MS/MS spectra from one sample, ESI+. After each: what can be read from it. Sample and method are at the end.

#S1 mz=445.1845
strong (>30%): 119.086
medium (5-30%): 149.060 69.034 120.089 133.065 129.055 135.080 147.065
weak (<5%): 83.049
Likely formula C24H28O8 ([M+H]+, ion C24H29O8+). Confidence 0.76. Observed at 186 s.
Peak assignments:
- 149.060 C9H9O2+
- 147.065 C6H11O4+
- 135.080 C9H11O+
- 133.065 C9H9O+
- 129.055 C6H9O3+
- 119.086 C9H11+
- 69.034 C4H5O+

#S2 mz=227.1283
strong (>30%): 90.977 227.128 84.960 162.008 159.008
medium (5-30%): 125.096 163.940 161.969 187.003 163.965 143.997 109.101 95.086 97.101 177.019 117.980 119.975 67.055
Ion formula C12H19O4+; adduct and structure open. A better scan would help confirm this. Much of the strong signal is not assigned to this ion. Observed at 185 s.

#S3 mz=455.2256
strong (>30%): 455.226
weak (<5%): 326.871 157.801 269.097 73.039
Ion formula C21H36NaO9+; adduct and structure open. A better scan would help confirm this. Observed at 186 s.

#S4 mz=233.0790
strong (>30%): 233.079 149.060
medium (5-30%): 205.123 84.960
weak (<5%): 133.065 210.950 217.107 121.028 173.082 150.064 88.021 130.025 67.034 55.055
Tentatively 2-(2-Hydroxyethoxy)ethyl benzoate, O=C(OCCOCCO)c1ccccc1 (C11H14O4, [M+Na]+). Another ion of the same compound would help confirm this. Confidence 0.69. Observed at 187 s.
Peak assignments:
- 233.079 precursor
- 173.082 C8H13O4+
- 149.060 C9H9O2+
- 133.065 C9H9O+
- 121.028 C7H5O2+
- 55.055 C4H7+

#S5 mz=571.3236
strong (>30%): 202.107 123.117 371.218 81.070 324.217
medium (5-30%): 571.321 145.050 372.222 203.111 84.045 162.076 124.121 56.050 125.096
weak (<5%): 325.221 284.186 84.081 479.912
Ranked ion formulas (unconfirmed): C28H47N2O10+ (86% of fragment height). Assuming C28H47N2O10+: main product ions: 371.218 C18H31N2O6+, 324.217 C18H30NO4+, 284.186 C15H26NO4+, 202.107 C9H16NO4+, 162.076 C6H12NO4+, 145.050 C6H9O4+, 125.096 C8H13O+, 123.117 C9H15+, 84.045 C4H6NO+, 81.070 C6H9+, 56.050 C3H6N+. Observed at 183 s.

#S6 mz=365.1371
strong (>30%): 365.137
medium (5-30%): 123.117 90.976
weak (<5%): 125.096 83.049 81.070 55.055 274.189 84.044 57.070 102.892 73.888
Best ion formula, uncertain: C20H22NaO5+. A better scan would help confirm this. Confidence 0.77. Observed at 183 s.
Peak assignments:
- 365.137 precursor
- 125.096 C8H13O+
- 123.117 C9H15+
- 83.049 C5H7O+
- 81.070 C6H9+
- 57.070 C4H9+
- 55.055 C4H7+

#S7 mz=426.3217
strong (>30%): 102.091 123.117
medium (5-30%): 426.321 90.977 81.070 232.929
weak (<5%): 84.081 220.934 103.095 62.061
Best ion formula, uncertain: C24H44NO5+. Confidence 0.61. Observed at 196 s.
Peak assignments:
- 426.321 precursor
- 123.117 C9H15+
- 102.091 C5H12NO+
- 81.070 C6H9+

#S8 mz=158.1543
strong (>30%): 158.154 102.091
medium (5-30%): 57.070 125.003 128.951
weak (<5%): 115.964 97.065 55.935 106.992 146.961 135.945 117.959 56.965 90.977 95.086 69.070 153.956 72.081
Likely formula C9H19NO ([M+H]+, ion C9H20NO+). Confidence 0.86. Observed at 190 s.
Possible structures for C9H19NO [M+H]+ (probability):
- 3-methyl-N-(2-methylpropyl)butanamide, CC(C)CNC(=O)CC(C)C (6%)
- N-(2-methylpropyl)pentanamide, CCCCC(=O)NCC(C)C (6%)
- N,N-dibutylformamide, CCCCN(C=O)CCCC (5%)
- none of these (83%)
Peak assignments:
- 158.154 precursor
- 102.091 C5H12NO+
- 95.086 C7H11+
- 72.081 C4H10N+
- 69.070 C5H9+
- 57.070 C4H9+

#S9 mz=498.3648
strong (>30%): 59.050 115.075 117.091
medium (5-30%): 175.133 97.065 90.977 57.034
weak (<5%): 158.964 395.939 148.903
Likely formula C24H48O9 ([M+NH4]+, ion C24H52NO9+). Likely class: Organooxygen compounds. Confidence 0.88. Observed at 192 s.
Peak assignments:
- 175.133 C9H19O3+
- 117.091 C6H13O2+
- 115.075 C6H11O2+
- 97.065 C6H9O+
- 59.050 C3H7O+
- 57.034 C3H5O+

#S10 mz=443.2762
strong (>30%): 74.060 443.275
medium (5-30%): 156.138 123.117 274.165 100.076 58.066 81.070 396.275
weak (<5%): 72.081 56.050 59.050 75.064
Likely formula C22H38N2O7 ([M+H]+, ion C22H39N2O7+). Confidence 0.77. Observed at 192 s.
Peak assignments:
- 443.275 precursor
- 274.165 C13H24NO5+
- 156.138 C9H18NO+
- 123.117 C9H15+
- 100.076 C5H10NO+
- 81.070 C6H9+
- 74.060 C3H8NO+
- 72.081 C4H10N+
- 58.066 C3H8N+
- 56.050 C3H6N+

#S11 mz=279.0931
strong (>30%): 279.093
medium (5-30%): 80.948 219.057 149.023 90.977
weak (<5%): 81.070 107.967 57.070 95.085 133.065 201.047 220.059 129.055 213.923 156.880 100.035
Ion formula C18H16OP+; adduct and structure open. Observed at 193 s.

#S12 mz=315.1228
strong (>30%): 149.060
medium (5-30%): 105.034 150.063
[M+H]+ of C18H18O5, probably Diethylene glycol dibenzoate, O=C(OCCOCCOC(=O)c1ccccc1)c1ccccc1. Confidence 0.84. Observed at 194 s.
Possible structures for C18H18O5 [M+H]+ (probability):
- Diethylene glycol dibenzoate, O=C(OCCOCCOC(=O)c1ccccc1)c1ccccc1 (84%)
- none of these (16%)
Peak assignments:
- 149.060 C9H9O2+ (piece *CCOC(=O)c1ccccc1)
- 105.034 C7H5O+ benzoyl

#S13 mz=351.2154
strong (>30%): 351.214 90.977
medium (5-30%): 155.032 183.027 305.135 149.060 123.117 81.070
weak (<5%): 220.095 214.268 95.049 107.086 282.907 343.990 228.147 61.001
Best ion formula, uncertain: C20H31O5+. A better scan would help confirm this. Observed at 190 s.

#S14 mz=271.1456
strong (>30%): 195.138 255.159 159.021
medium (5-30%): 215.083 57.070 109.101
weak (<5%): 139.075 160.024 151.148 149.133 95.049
Best ion formula, uncertain: C14H24O3P+. Observed at 195 s.

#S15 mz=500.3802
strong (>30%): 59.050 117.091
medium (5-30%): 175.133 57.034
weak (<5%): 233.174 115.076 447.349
[M+NH4]+ of C24H50O9, probably PPG (8), CC(O)COC(C)COC(C)COC(C)COC(C)COC(C)COC(C)COC(C)CO. Likely class: Organooxygen compounds. Confidence 0.72. Observed at 186 s.
Possible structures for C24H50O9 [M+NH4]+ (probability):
- PPG (8), CC(O)COC(C)COC(C)COC(C)COC(C)COC(C)COC(C)COC(C)CO (72%)
- CC(O)COC(C)COC(C)COC(C)COCC(C)OCC(C)OCC(C)OCC(C)O (6%)
- none of these (22%)
Peak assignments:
- 175.133 C9H19O3+
- 117.091 C6H13O2+
- 59.050 C3H7O+
- 57.034 C3H5O+

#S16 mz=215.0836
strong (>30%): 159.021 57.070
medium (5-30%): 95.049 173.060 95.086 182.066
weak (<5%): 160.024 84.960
Likely formula C10H15O3P ([M+H]+, ion C10H16O3P+). Confidence 0.80. Observed at 195 s.
Possible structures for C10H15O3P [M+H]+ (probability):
- tert-butyl(phenoxy)phosphinic acid, CC(C)(C)P(=O)(O)Oc1ccccc1 (16%)
- (2-tert-butylphenyl) dihydrogen phosphite, CC(C)(C)c1ccccc1OP(O)O (4%)
- none of these (80%)
Peak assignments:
- 159.021 C6H8O3P+
- 95.086 C7H11+
- 57.070 C4H9+

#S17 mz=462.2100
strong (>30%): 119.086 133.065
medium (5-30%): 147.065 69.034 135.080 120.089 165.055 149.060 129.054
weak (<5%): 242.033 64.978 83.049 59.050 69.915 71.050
Likely formula C24H28O8 ([M+NH4]+, ion C24H32NO8+). Confidence 0.83. Observed at 187 s.
Peak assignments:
- 165.055 C9H9O3+
- 149.060 C9H9O2+
- 147.065 C6H11O4+
- 135.080 C9H11O+
- 133.065 C9H9O+
- 129.054 C6H9O3+
- 119.086 C9H11+
- 83.049 C5H7O+
- 69.034 C4H5O+
- 59.050 C3H7O+

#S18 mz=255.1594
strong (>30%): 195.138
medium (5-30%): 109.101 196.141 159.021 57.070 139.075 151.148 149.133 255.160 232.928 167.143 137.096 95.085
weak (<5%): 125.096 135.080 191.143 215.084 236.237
Likely formula C14H22O4 ([M+H]+, ion C14H23O4+). Confidence 0.86. Observed at 194 s.
Peak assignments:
- 255.160 precursor
- 195.138 C12H19O2+
- 167.143 C11H19O+
- 151.148 C11H19+
- 149.133 C11H17+
- 139.075 C8H11O2+
- 137.096 C9H13O+
- 125.096 C8H13O+
- 109.101 C8H13+
- 95.085 C7H11+
- 57.070 C4H9+

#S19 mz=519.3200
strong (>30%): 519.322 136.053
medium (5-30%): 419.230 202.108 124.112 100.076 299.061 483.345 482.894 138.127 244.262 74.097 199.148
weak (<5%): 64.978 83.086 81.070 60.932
By mass alone: 138.127 C9H16N+, 124.112 C8H14N+, 83.086 C6H11+, 74.097 C4H12N+. Ranked ion formulas (unconfirmed): C25H48N2O7P+ (75% of fragment height). Observed at 191 s.

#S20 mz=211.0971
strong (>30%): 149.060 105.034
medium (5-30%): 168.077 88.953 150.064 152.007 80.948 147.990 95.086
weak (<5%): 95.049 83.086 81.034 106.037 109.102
Tentatively 2-(2-Hydroxyethoxy)ethyl benzoate, O=C(OCCOCCO)c1ccccc1 (C11H14O4, [M+H]+). Confidence 0.56. Observed at 193 s.
Possible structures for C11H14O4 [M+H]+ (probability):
- 2-(2-Hydroxyethoxy)ethyl benzoate, O=C(OCCOCCO)c1ccccc1 (56%)
- none of these (44%)
Peak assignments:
- 149.060 C9H9O2+
- 105.034 C7H5O+
- 95.086 C7H11+
- 95.049 C6H7O+
- 83.086 C6H11+

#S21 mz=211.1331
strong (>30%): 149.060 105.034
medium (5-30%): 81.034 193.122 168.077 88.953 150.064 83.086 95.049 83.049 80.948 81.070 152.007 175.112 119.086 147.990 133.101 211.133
Likely formula C12H18O3 ([M+H]+, ion C12H19O3+). Confidence 0.85. Observed at 189 s.
Possible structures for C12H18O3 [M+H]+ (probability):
- Jasmonic acid, CCC=CCC1C(=O)CCC1CC(=O)O (13%)
- none of these (87%)
Peak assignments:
- 211.133 precursor
- 193.122 C12H17O2+
- 175.112 C12H15O+
- 149.060 C9H9O2+
- 133.101 C10H13+
- 119.086 C9H11+
- 105.034 C7H5O+
- 95.049 C6H7O+
- 83.086 C6H11+
- 83.049 C5H7O+
- 81.070 C6H9+
- 81.034 C5H5O+

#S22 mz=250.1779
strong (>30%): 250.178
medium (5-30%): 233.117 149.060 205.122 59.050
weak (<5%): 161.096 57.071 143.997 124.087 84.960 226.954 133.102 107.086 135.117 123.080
Ion formula C13H25NNaO2+; adduct and structure open. Another ion of the same compound would help confirm this. Observed at 189 s.

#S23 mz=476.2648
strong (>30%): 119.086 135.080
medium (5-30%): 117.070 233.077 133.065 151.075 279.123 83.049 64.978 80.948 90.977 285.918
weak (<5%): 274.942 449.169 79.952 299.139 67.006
By mass alone: 119.086 C9H11+, 117.070 C9H9+. Observed at 185 s.

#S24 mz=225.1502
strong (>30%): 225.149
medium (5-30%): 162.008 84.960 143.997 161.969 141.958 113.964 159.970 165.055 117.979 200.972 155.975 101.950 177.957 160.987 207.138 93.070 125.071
Ion formula C13H21O3+; adduct and structure open. A better scan would help confirm this. Observed at 196 s.

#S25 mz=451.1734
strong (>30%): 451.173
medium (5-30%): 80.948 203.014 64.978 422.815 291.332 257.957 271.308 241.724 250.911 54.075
Best ion formula, uncertain: C24H28NaO7+. Another ion of the same compound would help confirm this. Observed at 191 s.

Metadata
MS platform: Q Exactive
Method: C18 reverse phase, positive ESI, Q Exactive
Run type: blank
